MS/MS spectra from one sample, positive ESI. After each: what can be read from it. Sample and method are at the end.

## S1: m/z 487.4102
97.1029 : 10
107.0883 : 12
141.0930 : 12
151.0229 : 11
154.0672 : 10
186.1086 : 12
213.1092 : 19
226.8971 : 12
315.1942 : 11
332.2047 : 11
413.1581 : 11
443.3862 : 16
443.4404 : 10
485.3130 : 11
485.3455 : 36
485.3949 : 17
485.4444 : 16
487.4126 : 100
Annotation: Small ions: 141.0930 C8H13O2+, 97.1029 C7H13+. Retention time: 10.2 min.

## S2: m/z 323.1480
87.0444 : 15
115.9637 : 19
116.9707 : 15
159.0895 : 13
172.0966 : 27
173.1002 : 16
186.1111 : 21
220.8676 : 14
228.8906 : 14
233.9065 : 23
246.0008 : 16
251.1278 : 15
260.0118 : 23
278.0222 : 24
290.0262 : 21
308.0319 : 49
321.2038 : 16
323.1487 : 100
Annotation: Small ions: 87.0444 C4H7O2+. Retention time: 13.3 min.

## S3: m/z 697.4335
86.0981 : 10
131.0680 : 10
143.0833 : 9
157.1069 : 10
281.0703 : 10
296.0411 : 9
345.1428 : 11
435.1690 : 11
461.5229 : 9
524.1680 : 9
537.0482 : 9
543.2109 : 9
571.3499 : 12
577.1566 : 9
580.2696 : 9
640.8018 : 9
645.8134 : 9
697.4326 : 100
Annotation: Ion formula probably C37H57N6O7+. This scan alone may not settle the call. Retention time: 4.9 min.

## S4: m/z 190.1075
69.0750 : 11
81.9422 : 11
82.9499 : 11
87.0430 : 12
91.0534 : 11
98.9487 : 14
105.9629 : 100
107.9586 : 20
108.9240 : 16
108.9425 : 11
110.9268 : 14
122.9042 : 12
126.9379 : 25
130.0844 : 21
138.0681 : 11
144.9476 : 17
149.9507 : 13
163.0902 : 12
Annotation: Ion formula probably C8H16NO4+. This spectrum alone may not be enough to confirm it. Some main peaks are unassigned, so the spectrum may be mixed. Retention time: 2.5 min.

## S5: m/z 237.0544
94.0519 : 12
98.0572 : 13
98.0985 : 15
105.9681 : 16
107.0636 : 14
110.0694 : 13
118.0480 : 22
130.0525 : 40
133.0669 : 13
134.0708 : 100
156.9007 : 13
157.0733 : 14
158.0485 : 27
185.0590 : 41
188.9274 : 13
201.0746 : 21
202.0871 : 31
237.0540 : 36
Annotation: Small ions: 118.0480 C4H8NO3+. Retention time: 2.5 min.

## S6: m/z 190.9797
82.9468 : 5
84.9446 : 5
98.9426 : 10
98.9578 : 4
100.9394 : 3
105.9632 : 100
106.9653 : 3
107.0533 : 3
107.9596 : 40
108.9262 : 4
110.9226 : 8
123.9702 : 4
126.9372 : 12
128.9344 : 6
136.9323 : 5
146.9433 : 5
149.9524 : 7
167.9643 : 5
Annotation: Likely inorganic or metal-containing ion. Estimated probability 0.80. Retention time: 1.9 min.

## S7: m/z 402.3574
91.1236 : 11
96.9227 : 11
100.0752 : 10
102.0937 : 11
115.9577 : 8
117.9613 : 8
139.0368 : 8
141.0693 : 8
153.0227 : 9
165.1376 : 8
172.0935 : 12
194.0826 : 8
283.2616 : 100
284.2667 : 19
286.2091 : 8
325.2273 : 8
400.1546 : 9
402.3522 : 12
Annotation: Formula candidates: C23H48NO4+ 0.27. Retention time: 6.9 min.

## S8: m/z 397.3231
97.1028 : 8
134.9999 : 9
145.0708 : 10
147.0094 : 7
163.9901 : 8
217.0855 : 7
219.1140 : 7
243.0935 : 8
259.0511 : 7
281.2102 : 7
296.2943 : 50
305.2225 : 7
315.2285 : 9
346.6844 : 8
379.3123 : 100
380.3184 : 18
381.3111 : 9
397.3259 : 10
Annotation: Losses from the precursor: H2O to 379.3123. Small ions: 97.1028 C7H13+. Retention time: 6.6 min.

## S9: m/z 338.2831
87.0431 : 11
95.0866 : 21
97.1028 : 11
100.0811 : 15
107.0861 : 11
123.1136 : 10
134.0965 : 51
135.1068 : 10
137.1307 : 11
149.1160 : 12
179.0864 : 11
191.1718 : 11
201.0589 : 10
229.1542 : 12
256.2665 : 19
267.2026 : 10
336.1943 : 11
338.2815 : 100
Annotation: Small ions: 107.0861 C8H11+, 97.1028 C7H13+, 95.0866 C7H11+, 87.0431 C4H7O2+. Retention time: 9.4 min.

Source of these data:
Instrument: maXis
Study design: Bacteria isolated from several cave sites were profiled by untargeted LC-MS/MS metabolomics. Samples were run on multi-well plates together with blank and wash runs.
Run details: run type: blank
Data set: Cave Bacteria Metabolic Profiling
Repository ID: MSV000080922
